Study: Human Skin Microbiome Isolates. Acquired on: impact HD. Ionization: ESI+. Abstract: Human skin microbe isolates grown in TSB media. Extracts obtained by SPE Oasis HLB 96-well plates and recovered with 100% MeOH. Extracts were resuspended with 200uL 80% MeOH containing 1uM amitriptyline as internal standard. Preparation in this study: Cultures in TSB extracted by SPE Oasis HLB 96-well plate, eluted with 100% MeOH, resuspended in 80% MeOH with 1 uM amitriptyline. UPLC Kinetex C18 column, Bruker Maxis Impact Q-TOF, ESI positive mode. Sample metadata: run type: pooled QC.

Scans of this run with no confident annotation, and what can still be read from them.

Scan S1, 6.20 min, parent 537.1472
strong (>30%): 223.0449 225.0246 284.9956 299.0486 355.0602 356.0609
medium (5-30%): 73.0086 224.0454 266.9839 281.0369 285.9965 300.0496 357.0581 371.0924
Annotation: Tentative composition C26H26ClN6O3S+. This ion alone may not settle the call. Confidence 0.64.
Peak assignments: 223.0449 C14H9NS+•; 225.0246 C10H10ClN2S+; 371.0924 C16H15N6O3S+

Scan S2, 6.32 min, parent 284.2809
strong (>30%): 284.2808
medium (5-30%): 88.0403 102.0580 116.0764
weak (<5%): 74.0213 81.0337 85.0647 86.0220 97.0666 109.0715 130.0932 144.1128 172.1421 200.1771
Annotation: Small ions: 81.0337 C5H5O+. Formula: undetermined. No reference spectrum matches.

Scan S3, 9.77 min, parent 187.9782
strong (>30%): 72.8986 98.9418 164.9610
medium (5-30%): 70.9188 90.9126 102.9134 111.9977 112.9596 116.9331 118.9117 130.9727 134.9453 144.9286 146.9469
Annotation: Reads as inorganic or metal-containing ion. Confidence 0.80.
